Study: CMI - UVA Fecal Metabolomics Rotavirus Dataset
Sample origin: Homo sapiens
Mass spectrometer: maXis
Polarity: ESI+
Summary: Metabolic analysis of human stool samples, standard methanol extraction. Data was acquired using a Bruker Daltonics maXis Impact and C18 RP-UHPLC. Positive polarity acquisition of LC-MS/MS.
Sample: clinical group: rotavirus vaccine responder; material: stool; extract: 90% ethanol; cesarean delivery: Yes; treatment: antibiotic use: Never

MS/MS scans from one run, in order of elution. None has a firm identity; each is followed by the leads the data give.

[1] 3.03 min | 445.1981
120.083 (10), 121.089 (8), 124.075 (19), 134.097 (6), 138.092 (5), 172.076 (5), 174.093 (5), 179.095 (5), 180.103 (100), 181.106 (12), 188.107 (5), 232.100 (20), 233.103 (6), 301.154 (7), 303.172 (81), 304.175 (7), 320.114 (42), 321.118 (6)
By mass alone: 138.092 C8H12NO+, 134.097 C9H12N+.

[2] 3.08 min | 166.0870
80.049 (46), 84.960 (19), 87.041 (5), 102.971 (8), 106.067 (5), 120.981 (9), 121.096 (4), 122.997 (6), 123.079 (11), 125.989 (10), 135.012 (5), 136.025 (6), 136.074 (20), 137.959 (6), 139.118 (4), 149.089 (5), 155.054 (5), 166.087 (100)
C9H12NO2+; most likely C9H11NO2 as [M+H]+. No structure assigned.

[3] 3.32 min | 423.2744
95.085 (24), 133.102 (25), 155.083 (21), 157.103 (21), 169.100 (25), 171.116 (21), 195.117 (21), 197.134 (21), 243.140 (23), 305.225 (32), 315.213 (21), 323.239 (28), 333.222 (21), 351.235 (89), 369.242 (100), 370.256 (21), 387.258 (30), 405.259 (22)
Best ion formula, uncertain: C24H39O6+. This scan alone may not settle the call.

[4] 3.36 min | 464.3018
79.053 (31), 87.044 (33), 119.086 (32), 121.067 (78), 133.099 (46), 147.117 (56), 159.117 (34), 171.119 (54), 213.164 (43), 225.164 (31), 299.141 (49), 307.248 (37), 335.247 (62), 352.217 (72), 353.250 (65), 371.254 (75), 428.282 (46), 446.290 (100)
Mass differences fit H2O to 446.290. By mass alone: 159.117 C12H15+, 147.117 C11H15+, 119.086 C9H11+.

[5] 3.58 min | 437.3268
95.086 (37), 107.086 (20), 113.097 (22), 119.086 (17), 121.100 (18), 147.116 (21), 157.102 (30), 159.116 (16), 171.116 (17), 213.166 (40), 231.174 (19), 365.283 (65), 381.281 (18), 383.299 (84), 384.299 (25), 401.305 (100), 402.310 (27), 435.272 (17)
Mass differences fit 2 H2O to 401.305. By mass alone: 157.102 C12H13+, 119.086 C9H11+, 113.097 C7H13O+, 107.086 C8H11+, 95.086 C7H11+.

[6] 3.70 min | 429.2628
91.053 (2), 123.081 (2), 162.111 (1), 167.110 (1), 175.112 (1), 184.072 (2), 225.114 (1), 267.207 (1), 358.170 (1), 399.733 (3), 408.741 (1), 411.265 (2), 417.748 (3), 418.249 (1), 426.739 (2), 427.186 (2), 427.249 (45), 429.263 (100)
Best ion formula, uncertain: C24H38NaO5+.

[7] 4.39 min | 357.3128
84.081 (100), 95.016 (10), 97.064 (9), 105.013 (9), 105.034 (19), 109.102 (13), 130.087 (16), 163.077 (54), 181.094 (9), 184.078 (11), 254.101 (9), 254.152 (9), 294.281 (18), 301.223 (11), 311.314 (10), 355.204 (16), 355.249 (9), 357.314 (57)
Best ion formula, uncertain: C20H41N2O3+.
Ranked candidates for C20H40N2O3 [M+H]+: N6-myristoyl lysine, CCCCCCCCCCCCCC(=O)NCCCCC(N)C(=O)O 35%; Lys-C14:0, CCCCCCCCCCCCCC(=O)NC(CCCCN)C(=O)O 7%; something else 58%
Annotated peaks: 357.314 C20H41N2O3+ precursor; 294.281 C19H36NO+ (loss of CH5NO2); 130.087 C6H12NO2+; 109.102 C8H13+; 105.034 C7H5O+; 84.081 C5H10N+

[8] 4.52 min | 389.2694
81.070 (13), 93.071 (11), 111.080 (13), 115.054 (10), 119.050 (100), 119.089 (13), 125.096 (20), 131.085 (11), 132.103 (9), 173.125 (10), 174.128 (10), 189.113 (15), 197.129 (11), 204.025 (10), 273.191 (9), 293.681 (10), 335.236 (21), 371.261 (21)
Best ion formula, uncertain: C24H37O4+.
Ranked candidates for C24H36O4 [M+H]+: 3,12-Diketocholanic acid, CC(CCC(=O)O)C1CCC2C3CCC4CC(=O)CCC4(C)C3CC(=O)C12C 11%; 9(11),(5beta)-Cholenic acid-3alpha-ol-12-one, CC(CCC(=O)O)C1CCC2C3CCC4CC(O)CCC4(C)C3=CC(=O)C12C 8%; 3beta-Hydroxy-11-oxo-5beta-chol-8-en-24-oic Acid, CC(CCC(=O)O)C1CCC2C3=C(C(=O)CC21C)C1(C)CCC(O)CC1CC3 5%; something else 76%
Annotated peaks: 189.113 C9H17O4+; 125.096 C8H13O+; 119.050 C8H7O+; 115.054 C9H7+; 111.080 C7H11O+; 81.070 C6H9+

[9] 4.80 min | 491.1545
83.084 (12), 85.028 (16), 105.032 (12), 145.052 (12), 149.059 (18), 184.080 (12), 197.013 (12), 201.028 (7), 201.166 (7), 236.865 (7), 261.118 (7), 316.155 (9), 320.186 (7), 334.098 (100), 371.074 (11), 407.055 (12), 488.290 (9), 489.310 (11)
By mass alone: 85.028 C4H5O2+.

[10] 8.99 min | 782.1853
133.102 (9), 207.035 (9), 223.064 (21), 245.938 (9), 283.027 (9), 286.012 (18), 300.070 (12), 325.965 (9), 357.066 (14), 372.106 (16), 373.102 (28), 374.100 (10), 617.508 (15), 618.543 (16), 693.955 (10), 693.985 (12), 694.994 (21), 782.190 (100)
By mass alone: 133.102 C10H13+.
